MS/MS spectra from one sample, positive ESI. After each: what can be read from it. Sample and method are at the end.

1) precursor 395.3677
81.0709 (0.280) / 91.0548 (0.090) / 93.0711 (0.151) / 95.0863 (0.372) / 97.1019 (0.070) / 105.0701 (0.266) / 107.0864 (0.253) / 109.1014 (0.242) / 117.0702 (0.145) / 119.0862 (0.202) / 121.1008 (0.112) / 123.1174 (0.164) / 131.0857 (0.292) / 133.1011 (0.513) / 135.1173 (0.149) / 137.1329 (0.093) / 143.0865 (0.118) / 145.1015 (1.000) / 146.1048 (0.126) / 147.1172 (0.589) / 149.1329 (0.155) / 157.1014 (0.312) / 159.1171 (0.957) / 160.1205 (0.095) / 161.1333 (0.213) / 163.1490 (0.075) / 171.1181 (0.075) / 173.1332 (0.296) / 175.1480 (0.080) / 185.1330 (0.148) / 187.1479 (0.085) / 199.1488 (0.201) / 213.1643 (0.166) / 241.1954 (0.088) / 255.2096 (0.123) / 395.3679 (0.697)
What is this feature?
Best ion formula, uncertain: C29H47+. Class: Steroids and steroid derivatives. (p = 0.88). It comes off at 9.3 min.
Peaks:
  395.3679: precursor
  241.1954: C18H25+
  213.1643: C16H21+
  199.1488: C15H19+
  187.1479: C14H19+
  185.1330: C14H17+
  175.1480: C13H19+
  173.1332: C13H17+
  171.1181: C13H15+
  163.1490: C12H19+
  161.1333: C12H17+
  159.1171: C12H15+
  157.1014: C12H13+
  149.1329: C11H17+
  147.1172: C11H15+
  145.1015: C11H13+
  143.0865: C11H11+
  137.1329: C10H17+
  135.1173: C10H15+
  133.1011: C10H13+
  131.0857: C10H11+
  123.1174: C9H15+
  121.1008: C9H13+
  119.0862: C9H11+
  117.0702: C9H9+
  109.1014: C8H13+
  107.0864: C8H11+
  105.0701: C8H9+
  97.1019: C7H13+
  95.0863: C7H11+
  93.0711: C7H9+
  91.0548: C7H7+
  81.0709: C6H9+
Ranked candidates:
  Ikshusterol, CCC(CCC(C)C1CCC2C3C(O)C=C4CC(O)CCC4(C)C3CCC12C)C(C)C as [M+H-2H2O]+ 0.19
  Stigmast-4-ene-3,6-diol, CCC(CCC(C)C1CCC2C3CC(O)C4=CC(O)CCC4(C)C3CCC12C)C(C)C as [M+H-2H2O]+ 0.04
  CCC(CCC(C)C1CCC2C3C=CC4=CC=CCC4(C)C3CCC12C)C(C)C as [M+H]+ 0.04
  none of these 0.73

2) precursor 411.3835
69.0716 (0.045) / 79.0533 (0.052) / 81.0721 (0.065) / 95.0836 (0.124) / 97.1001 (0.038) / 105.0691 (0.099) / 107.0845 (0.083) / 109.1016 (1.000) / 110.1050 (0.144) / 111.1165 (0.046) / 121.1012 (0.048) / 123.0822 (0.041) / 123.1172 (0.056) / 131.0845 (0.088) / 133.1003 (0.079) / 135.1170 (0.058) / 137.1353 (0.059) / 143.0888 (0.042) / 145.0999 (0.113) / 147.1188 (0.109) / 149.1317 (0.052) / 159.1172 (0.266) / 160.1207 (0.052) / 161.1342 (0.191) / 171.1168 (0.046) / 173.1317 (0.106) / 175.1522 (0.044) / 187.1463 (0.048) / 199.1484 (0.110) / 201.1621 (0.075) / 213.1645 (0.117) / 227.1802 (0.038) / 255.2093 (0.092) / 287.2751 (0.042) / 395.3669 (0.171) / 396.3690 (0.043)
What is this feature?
C26H51O3+; most likely C26H50O3 as [M+H]+. No structure assigned. This scan alone may not settle the call. (p = 0.88). It comes off at 9.3 min.
Peaks:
  161.1342: C12H17+
  159.1172: C12H15+
  147.1188: C11H15+
  135.1170: C10H15+
  123.1172: C9H15+
  123.0822: C8H11O+
  121.1012: C9H13+
  111.1165: C8H15+
  109.1016: C8H13+
  105.0691: C8H9+
  79.0533: C6H7+
  69.0716: C5H9+

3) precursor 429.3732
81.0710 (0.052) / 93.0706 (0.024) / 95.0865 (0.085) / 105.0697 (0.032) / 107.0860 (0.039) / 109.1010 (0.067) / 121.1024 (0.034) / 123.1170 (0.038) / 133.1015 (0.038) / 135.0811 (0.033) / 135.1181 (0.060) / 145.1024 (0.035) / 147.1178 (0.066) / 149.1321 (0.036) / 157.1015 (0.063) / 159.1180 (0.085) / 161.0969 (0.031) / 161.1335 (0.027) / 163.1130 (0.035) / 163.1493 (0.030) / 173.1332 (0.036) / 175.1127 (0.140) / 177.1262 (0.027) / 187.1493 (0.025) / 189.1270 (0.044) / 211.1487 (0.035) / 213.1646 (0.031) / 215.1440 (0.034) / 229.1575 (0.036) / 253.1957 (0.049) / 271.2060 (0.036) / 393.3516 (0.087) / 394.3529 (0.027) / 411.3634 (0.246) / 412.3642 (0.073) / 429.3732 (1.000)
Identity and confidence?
[M+H]+ of C29H48O2; a weak lead is CCC(CCC(C)C1CCC2C3C(=O)C=C4CC(O)CCC4(C)C3CCC12C)C(C)C or something close to it. Class: Steroids and steroid derivatives. (p = 0.51). It comes off at 9.4 min.
Peaks:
  429.3732: precursor
  411.3634: C29H47O+
  393.3516: C29H45+
  271.2060: C19H27O+
  215.1440: C15H19O+
  213.1646: C16H21+
  211.1487: C16H19+
  189.1270: C13H17O+
  187.1493: C14H19+
  175.1127: C12H15O+
  173.1332: C13H17+
  163.1493: C12H19+
  163.1130: C11H15O+
  161.1335: C12H17+
  161.0969: C11H13O+
  159.1180: C12H15+
  157.1015: C12H13+
  149.1321: C11H17+
  147.1178: C11H15+
  145.1024: C11H13+
  135.1181: C10H15+
  135.0811: C9H11O+
  133.1015: C10H13+
  123.1170: C9H15+
  121.1024: C9H13+
  109.1010: C8H13+
  107.0860: C8H11+
  105.0697: C8H9+
  95.0865: C7H11+
  93.0706: C7H9+
  81.0710: C6H9+
Ranked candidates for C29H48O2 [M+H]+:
  CCC(CCC(C)C1CCC2C3C(=O)C=C4CC(O)CCC4(C)C3CCC12C)C(C)C 0.24
  6alpha-hydroxystigmast-4-en-3-one, CCC(CCC(C)C1CCC2C3CC(O)C4=CC(=O)CCC4(C)C3CCC12C)C(C)C 0.10
  CCC(CCC(C)C1CCC2C3C(C=O)=C4CC(O)CCC4(C)C3CCC12C)C(C)C 0.05
  none of these 0.61

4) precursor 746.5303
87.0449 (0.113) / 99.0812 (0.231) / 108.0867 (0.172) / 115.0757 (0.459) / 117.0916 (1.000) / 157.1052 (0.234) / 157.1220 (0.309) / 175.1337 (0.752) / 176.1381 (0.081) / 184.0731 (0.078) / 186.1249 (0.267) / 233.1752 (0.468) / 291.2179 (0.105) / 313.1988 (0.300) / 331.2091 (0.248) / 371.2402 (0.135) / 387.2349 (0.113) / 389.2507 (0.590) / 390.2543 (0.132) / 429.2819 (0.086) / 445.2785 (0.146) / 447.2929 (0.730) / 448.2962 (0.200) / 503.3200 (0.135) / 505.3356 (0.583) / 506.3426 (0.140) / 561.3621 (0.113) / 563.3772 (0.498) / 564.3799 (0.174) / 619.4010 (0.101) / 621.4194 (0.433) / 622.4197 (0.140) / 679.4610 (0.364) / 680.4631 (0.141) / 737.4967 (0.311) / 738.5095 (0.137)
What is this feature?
Candidate ion formulas, none certain: C40H77NO9P+ 0.12. Low-mass fragments fit 87.0449 C4H7O2+. It comes off at 9.4 min.

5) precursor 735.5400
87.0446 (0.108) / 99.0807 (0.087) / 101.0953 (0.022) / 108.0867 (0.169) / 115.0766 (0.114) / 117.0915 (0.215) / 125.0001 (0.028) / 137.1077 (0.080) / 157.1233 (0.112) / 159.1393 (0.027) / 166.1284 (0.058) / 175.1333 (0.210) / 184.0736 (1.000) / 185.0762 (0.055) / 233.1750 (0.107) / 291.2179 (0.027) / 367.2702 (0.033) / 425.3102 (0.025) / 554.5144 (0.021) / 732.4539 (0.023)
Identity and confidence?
Best ion formula, uncertain: C42H76N2O6P+. This scan alone may not settle the call. (p = 0.84). It comes off at 9.5 min.
Peaks:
  184.0736: C5H15NO4P+
  175.1333: C9H19O3+
  157.1233: C9H17O2+
  137.1077: C8H13N2+
  117.0915: C6H13O2+
  115.0766: C6H11O2+
  99.0807: C6H11O+
  87.0446: C4H7O2+

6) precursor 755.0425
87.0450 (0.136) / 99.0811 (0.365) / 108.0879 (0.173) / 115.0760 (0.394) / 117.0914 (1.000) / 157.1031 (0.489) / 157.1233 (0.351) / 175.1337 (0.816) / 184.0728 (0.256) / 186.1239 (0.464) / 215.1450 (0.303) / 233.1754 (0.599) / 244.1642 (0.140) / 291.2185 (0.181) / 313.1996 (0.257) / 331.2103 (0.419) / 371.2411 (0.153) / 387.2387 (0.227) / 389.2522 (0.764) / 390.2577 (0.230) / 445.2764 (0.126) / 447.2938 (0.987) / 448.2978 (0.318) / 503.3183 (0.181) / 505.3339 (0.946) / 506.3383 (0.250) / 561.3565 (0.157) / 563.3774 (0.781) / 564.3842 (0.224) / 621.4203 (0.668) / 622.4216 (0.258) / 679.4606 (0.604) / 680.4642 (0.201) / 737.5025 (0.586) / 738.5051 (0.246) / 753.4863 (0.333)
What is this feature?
Low-mass fragments fit 157.1031 C12H13+, 87.0450 C4H7O2+. It comes off at 9.5 min.

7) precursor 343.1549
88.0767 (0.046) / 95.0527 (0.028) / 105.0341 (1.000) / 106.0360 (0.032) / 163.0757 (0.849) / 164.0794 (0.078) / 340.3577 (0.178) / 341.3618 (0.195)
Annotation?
[M+H]+ of C20H22O5; best candidate, uncertain: Di(propylene glycol) dibenzoate, CC(COCC(C)OC(=O)c1ccccc1)OC(=O)c1ccccc1. Class: Benzene and substituted derivatives. (p = 0.59). It comes off at 9.5 min.
Peaks:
  163.0757: C10H11O2+
  105.0341: C7H5O+
Ranked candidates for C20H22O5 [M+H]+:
  Di(propylene glycol) dibenzoate, CC(COCC(C)OC(=O)c1ccccc1)OC(=O)c1ccccc1 0.59
  2-(2-benzoyloxypropoxy)propyl benzoate, CC(COC(=O)c1ccccc1)OCC(C)OC(=O)c1ccccc1 0.11
  3-(3-benzoyloxypropoxy)propyl benzoate, O=C(OCCCOCCCOC(=O)c1ccccc1)c1ccccc1 0.10
  2-(1-benzoyloxypropan-2-yloxy)propyl benzoate, CC(COC(=O)c1ccccc1)OC(C)COC(=O)c1ccccc1 0.09
  none of these 0.11

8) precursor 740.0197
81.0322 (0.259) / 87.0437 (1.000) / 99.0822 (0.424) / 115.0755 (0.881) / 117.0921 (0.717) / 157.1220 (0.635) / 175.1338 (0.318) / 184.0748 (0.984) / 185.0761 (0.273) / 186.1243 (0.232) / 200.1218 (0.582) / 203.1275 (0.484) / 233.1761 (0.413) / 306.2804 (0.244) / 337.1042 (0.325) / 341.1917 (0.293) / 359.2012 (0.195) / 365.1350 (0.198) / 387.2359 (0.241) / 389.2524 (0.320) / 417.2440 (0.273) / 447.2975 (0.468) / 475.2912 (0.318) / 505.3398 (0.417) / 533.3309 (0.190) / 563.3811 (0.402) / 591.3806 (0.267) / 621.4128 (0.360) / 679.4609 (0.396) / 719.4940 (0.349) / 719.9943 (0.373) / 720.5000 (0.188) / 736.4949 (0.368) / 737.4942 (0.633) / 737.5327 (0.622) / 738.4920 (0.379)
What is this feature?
Low-mass fragments fit 99.0822 C6H11O+, 87.0437 C4H7O2+. It comes off at 9.6 min.

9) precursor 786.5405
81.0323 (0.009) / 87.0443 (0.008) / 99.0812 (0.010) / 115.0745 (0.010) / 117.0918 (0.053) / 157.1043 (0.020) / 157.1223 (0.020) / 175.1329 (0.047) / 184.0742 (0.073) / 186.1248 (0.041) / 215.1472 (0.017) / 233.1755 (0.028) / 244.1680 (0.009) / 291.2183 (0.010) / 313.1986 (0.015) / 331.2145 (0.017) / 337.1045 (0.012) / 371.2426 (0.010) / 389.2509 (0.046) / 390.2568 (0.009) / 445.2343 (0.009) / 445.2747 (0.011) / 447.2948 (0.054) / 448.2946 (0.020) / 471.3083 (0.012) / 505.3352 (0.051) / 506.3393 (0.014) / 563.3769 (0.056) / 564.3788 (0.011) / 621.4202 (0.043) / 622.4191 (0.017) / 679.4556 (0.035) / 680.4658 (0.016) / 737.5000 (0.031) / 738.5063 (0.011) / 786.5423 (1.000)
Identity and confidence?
Best ion formula, uncertain: C44H78NNaO7P+. Another ion of the same compound would help confirm this. (p = 0.81). It comes off at 9.6 min.
Peaks:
  786.5423: precursor
  622.4191: C33H62NNaO6P+
  244.1680: C14H23NNaO+
  233.1755: C12H25O4+
  186.1248: C11H17NNa+
  175.1329: C9H19O3+
  157.1223: C9H17O2+
  117.0918: C6H13O2+
  115.0745: C6H11O2+
  99.0812: C6H11O+
  87.0443: C4H7O2+
  81.0323: C3H6NaO+

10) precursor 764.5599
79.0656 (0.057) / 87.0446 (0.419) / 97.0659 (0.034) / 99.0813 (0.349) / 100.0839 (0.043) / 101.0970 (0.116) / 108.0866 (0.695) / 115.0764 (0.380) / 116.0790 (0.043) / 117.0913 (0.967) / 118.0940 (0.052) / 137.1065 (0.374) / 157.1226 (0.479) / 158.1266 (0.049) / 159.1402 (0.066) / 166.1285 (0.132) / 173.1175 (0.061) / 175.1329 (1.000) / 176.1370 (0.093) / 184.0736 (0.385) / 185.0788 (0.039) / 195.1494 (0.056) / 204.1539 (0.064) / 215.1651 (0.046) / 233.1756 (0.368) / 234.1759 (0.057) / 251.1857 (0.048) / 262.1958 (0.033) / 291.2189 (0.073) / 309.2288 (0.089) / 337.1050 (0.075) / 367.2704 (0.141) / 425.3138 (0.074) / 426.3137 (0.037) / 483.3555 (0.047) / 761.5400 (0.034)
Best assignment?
Probably PC O-36:6, C44H78NO7P, as [M+H]+. This scan alone may not settle the call. (p = 0.75). It comes off at 9.7 min.
Peaks:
  233.1756: C12H25O4+
  215.1651: C12H23O3+
  184.0736: C5H15NO4P+
  175.1329: C9H19O3+
  173.1175: C9H17O3+
  159.1402: C9H19O2+
  157.1226: C9H17O2+
  117.0913: C6H13O2+
  115.0764: C6H11O2+
  101.0970: C6H13O+
  99.0813: C6H11O+
  87.0446: C4H7O2+

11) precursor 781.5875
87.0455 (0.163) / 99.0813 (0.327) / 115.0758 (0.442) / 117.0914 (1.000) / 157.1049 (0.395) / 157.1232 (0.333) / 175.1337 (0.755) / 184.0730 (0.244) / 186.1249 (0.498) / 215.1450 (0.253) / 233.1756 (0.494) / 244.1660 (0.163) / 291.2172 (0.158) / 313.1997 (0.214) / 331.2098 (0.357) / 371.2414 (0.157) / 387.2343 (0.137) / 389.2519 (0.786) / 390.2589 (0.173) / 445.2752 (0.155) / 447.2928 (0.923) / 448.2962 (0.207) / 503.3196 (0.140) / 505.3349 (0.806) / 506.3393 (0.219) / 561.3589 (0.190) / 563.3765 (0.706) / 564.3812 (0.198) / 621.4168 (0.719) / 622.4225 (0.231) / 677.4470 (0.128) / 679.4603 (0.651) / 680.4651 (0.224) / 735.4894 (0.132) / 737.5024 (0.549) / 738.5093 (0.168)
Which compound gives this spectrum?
Best ion formula, uncertain: C44H82N2O7P+. Another ion of the same compound would help confirm this. (p = 0.75). It comes off at 9.7 min.
Peaks:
  503.3196: C26H48O7P+
  445.2752: C23H42O6P+
  331.2098: C24H27O+
  233.1756: C12H25O4+
  215.1450: C15H19O+
  184.0730: C5H15NO4P+
  175.1337: C9H19O3+
  157.1232: C9H17O2+
  117.0914: C6H13O2+
  115.0758: C6H11O2+
  99.0813: C6H11O+
  87.0455: C4H7O2+

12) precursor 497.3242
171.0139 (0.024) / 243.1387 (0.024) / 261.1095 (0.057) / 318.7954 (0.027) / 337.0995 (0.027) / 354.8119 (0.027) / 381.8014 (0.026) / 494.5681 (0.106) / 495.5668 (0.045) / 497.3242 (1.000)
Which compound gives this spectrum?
Ion formula C29H46NaO5+; adduct and structure open. Another ion of the same compound would help confirm this. It comes off at 9.7 min.

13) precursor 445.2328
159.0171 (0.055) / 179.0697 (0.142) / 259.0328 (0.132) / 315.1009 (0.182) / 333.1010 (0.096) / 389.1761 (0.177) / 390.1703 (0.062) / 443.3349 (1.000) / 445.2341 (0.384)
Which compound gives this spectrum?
Ion formula C20H39NaO7P+; adduct and structure open. Another ion of the same compound would help confirm this. Some main peaks are unassigned, so the spectrum may be mixed. It comes off at 9.7 min.

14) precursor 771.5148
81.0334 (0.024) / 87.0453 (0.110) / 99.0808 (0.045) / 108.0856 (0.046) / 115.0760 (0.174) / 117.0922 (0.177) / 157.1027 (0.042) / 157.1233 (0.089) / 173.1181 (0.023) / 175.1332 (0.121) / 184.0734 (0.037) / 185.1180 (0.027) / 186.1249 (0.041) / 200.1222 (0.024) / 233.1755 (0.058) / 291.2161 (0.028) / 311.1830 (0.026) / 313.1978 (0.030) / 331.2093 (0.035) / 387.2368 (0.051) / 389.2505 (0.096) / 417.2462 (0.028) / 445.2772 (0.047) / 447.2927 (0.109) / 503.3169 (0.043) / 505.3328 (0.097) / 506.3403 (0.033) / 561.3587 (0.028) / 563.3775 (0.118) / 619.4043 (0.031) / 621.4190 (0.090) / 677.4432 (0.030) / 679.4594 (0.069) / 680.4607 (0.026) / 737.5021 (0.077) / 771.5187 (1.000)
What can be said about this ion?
Best ion formula, uncertain: C42H76O10P+. It comes off at 9.7 min.
Peaks:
  771.5187: precursor
  679.4594: C35H68O10P+
  677.4432: C35H66O10P+
  619.4043: C32H60O9P+
  561.3587: C29H54O8P+
  505.3328: C26H50O7P+
  503.3169: C26H48O7P+
  447.2927: C23H44O6P+
  445.2772: C23H42O6P+
  331.2093: C24H27O+
  313.1978: C24H25+
  311.1830: C24H23+
  291.2161: C15H31O5+
  233.1755: C12H25O4+
  185.1180: C10H17O3+
  175.1332: C9H19O3+
  173.1181: C9H17O3+
  157.1233: C9H17O2+
  157.1027: C12H13+
  117.0922: C6H13O2+
  115.0760: C6H11O2+
  99.0808: C6H11O+
  87.0453: C4H7O2+
  81.0334: C5H5O+

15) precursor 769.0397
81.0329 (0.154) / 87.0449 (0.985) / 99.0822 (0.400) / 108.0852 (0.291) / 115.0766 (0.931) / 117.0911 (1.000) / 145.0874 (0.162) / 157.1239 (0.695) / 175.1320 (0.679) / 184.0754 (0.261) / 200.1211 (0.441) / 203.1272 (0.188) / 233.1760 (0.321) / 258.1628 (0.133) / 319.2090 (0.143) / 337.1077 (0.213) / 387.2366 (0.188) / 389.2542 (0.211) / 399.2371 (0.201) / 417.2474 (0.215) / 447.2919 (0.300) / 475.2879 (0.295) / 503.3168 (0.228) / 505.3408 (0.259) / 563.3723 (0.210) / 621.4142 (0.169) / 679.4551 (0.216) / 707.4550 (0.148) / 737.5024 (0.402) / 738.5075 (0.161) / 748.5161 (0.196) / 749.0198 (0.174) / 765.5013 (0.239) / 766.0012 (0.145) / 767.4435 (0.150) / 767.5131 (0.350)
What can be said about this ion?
Low-mass fragments fit 99.0822 C6H11O+, 87.0449 C4H7O2+. It comes off at 9.8 min.

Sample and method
Organism: Homo sapiens
Acquired on: maXis
Preparation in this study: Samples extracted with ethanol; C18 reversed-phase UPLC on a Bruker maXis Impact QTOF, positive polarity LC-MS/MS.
Clinical group: healthy late preterm infant
Material: feces
Method: C18 RP-UPLC maXis Impact positive mode
Accession: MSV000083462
